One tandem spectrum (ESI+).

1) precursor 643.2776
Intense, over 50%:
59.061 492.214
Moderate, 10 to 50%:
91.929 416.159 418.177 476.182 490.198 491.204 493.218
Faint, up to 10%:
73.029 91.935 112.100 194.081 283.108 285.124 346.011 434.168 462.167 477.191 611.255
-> Low-mass fragments fit 73.029 C3H5O2+, 59.061 C2H7N2+. Retention time: 1.9 min.

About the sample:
Sample origin: Homo sapiens
MS platform: Q-Exactive
Preparation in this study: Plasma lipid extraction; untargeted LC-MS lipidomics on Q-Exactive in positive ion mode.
Clinical group: early-stage lung cancer
Material: plasma
Method: positive mode LC-MS, Q-Exactive
Project: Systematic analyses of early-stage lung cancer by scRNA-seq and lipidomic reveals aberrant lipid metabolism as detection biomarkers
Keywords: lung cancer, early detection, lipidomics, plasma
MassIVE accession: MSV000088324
